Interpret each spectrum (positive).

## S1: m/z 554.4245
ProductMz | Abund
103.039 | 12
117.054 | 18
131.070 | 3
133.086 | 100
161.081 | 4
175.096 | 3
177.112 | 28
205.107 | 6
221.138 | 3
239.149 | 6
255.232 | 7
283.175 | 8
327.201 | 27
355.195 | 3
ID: Ranked ion formulas (unconfirmed): C28H60NO9+, score 0.61. If right, neutral C28H56O9, [M+NH4]+. Under C28H60NO9+: main product ions: 327.201 C14H31O8+, 283.175 C12H27O7+, 255.232 C16H31O2+, 239.149 C10H23O6+, 205.107 C9H17O5+, 177.112 C8H17O4+, 161.081 C7H13O4+, 133.086 C6H13O3+, 117.054 C5H9O3+, 103.039 C4H7O3+. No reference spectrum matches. Elutes at 21.1 min.

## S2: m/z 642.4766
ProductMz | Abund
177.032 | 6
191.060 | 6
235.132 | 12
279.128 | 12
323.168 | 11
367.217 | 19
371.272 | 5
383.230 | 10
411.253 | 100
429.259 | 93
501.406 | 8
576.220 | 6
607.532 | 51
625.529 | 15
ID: The ion is C32H68NO11+. This scan alone may not settle the call. Much of the strong signal is not assigned to this ion. Elutes at 20.9 min.

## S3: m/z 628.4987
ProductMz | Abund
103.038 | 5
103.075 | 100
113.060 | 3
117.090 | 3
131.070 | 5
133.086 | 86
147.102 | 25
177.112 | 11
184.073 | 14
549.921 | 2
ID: Tentative composition C32H70NO10+. Elutes at 21.1 min.
Peak formulas, by exact mass: 103.038 = C4H7O3+; 103.075 = C5H11O2+; 131.070 = C6H11O3+; 133.086 = C6H13O3+; 147.102 = C7H15O3+; 177.112 = C8H17O4+; 184.073 = C9H12O4+•
Structure candidates for C32H66O10 [M+NH4]+, most likely first: CCCCCCCCCCCCCCOCCOCCOCCOCCOCCOCCOCCOCCOCCO 0.29; CCCCCCCOCCOCCOCCOCCOCCOCCOCCOCCOCCOCCCCCCC 0.05; CCCCCCCCOCCOCCOCCOCCOCCOCCOCCOCCOCCOCCCCCC 0.04; CCCCCCCCCCCOCC(C)OCC(C)OCC(C)OCCOCCOCCOCCOCCOCCO 0.04; CCCCCCCCCCCCOCC(C)OCC(C)OCCOCCOCCOCCOCCOCCOCCO 0.04; other 0.54

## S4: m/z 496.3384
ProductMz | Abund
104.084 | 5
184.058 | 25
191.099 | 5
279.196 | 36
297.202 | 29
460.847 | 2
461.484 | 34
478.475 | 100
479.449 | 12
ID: The ion is C24H51NO7P+. This scan alone may not settle the call. Much of the strong signal is not assigned to this ion. Elutes at 20.1 min.

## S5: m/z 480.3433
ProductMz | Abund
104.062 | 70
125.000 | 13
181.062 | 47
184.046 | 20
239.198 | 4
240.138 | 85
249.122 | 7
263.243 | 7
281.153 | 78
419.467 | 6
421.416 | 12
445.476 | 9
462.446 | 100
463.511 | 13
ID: The ion is C24H51NO6P+. This scan alone may not settle the call. Elutes at 21.0 min.

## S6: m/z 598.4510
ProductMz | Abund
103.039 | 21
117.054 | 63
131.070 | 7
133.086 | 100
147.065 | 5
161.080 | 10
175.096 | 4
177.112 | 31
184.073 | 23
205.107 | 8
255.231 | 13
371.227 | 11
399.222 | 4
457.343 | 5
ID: Tentative composition C30H64NO10+. Elutes at 20.8 min.
Peak formulas, by exact mass: 103.039 = C4H7O3+; 117.054 = C5H9O3+; 131.070 = C6H11O3+; 133.086 = C6H13O3+; 147.065 = C6H11O4+; 161.080 = C7H13O4+; 177.112 = C8H17O4+; 184.073 = C9H12O4+•; 205.107 = C9H17O5+; 255.231 = C16H31O2+; 371.227 = C16H35O9+

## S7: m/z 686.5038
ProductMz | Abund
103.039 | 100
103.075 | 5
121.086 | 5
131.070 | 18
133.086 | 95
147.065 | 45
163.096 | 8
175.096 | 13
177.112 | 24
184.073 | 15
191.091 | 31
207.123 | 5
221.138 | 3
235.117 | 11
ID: Likely formula C34H68O12 ([M+NH4]+, ion C34H72NO12+). Elutes at 20.6 min.
Peak formulas, by exact mass: 103.039 = C4H7O3+; 103.075 = C5H11O2+; 121.086 = C5H13O3+; 131.070 = C6H11O3+; 133.086 = C6H13O3+; 147.065 = C6H11O4+; 163.096 = C7H15O4+; 175.096 = C8H15O4+; 177.112 = C8H17O4+; 184.073 = C9H12O4+•; 191.091 = C8H15O5+; 207.123 = C9H19O5+; 235.117 = C10H19O6+
Structure candidates for C34H68O12 [M+NH4]+, most likely first: CCCCCCCCCCCCCCOCCOCCOCCOCCOCCOCCOCCOCCOCCOCC(=O)O 0.38; CCCCCCCCCCOCCOCCOCCOCCOCCOCCOCCOCCOCCOCC(=O)OC(C)(C)C 0.12; CCCCCCCCCCCCCCOC(=O)COCCOCCOCCOCCOCCOCCOCCOCCOCCO (in silico) 0.04; other 0.46

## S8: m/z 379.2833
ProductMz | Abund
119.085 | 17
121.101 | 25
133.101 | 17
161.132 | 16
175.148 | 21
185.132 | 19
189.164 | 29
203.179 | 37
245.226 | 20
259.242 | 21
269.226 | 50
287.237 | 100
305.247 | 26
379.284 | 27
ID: Likely formula C23H38O4 ([M+H]+, ion C23H39O4+). Elutes at 21.2 min.
Peak formulas, by exact mass: 119.085 = C9H11+; 121.101 = C9H13+; 133.101 = C10H13+; 161.132 = C12H17+; 175.148 = C13H19+; 185.132 = C14H17+; 189.164 = C14H21+; 203.179 = C15H23+; 245.226 = C18H29+; 259.242 = C19H31+; 269.226 = C20H29+; 287.237 = C20H31O+ loss of C3H8O3; 305.247 = C20H33O2+ loss of C3H6O2; 379.284 = C23H39O4+ precursor

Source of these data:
Organism or sample type: Papio anubis
MS platform: LTQ Orbitrap Velos (Thermo Scientific)
Study design: Study of how moderate maternal nutrient restriction causing intrauterine growth restriction affects fetal baboon cardiac tissue. Lipidomics of fetal heart tissue was done, with fetuses from control-fed or 70% diet-restricted mothers.
Material: fetal cardiac tissue
Title: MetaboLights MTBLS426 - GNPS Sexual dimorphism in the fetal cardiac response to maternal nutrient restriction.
